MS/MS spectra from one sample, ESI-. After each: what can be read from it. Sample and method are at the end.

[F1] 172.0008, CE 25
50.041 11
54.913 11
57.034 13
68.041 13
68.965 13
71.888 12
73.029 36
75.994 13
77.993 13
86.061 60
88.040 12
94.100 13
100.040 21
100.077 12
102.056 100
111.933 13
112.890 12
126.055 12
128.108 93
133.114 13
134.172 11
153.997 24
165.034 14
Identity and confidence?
Unknown. It comes off at 13.7 min.

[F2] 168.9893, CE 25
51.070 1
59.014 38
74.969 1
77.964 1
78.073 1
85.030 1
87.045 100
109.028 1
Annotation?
No annotation. It comes off at 13.8 min.

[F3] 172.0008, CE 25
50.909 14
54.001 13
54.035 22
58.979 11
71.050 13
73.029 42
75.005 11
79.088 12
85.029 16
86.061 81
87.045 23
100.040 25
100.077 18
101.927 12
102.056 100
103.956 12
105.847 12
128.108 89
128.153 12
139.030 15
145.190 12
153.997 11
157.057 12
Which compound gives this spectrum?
Unknown. It comes off at 13.8 min.

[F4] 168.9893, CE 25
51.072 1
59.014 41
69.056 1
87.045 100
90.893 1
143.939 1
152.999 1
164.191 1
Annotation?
No annotation. It comes off at 13.8 min.

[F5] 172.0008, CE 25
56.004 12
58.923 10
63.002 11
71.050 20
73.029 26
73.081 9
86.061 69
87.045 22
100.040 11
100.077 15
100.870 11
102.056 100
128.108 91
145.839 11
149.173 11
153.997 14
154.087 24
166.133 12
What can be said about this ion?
No confident match or formula. It comes off at 13.8 min.

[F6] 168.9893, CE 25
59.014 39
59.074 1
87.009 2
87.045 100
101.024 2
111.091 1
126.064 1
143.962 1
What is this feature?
No annotation. It comes off at 13.8 min.

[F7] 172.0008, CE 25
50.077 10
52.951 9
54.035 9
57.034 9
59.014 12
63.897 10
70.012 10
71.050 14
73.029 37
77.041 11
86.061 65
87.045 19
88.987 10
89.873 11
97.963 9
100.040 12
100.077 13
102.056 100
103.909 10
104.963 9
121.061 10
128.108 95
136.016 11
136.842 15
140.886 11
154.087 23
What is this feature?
No annotation. It comes off at 13.8 min.

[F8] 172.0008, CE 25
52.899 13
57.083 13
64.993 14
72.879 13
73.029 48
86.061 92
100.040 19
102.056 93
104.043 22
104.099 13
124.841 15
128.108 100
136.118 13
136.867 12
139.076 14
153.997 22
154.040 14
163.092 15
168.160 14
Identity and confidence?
No annotation. It comes off at 13.8 min.

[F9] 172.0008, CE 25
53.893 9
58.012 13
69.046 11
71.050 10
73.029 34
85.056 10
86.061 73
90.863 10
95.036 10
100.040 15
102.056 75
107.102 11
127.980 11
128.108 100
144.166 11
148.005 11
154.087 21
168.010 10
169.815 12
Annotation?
No annotation. It comes off at 13.8 min.

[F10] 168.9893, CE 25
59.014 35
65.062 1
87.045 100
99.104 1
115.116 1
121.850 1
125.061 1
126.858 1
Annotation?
No annotation. It comes off at 13.8 min.

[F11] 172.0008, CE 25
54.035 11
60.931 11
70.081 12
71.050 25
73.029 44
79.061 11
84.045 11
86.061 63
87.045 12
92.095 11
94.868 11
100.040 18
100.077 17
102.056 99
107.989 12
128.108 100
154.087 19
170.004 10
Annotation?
Unknown. It comes off at 13.8 min.

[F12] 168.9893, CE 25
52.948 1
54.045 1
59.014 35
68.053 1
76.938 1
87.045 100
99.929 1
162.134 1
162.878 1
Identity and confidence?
Unassigned. It comes off at 13.8 min.

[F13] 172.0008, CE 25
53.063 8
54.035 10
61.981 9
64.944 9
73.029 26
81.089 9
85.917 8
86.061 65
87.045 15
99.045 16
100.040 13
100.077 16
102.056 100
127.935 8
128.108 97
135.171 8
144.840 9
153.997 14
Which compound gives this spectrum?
Unknown. It comes off at 13.8 min.

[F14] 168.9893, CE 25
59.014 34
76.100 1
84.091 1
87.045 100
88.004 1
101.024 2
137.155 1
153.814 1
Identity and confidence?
Unassigned. It comes off at 13.8 min.

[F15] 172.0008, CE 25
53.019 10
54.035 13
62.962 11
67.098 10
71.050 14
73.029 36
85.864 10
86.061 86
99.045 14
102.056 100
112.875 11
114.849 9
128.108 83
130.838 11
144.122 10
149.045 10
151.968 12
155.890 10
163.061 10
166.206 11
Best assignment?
Unknown. It comes off at 13.8 min.

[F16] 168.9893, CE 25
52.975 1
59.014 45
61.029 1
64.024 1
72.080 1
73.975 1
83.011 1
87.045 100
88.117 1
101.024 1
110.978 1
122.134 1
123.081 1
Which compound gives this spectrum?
Not annotated. It comes off at 13.8 min.

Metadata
Instrument: Thermo Scientific Orbitrap Fusion
Study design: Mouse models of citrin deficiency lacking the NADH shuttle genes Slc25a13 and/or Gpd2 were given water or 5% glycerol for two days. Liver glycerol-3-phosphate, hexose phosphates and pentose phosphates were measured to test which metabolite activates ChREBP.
Run type: blank
Data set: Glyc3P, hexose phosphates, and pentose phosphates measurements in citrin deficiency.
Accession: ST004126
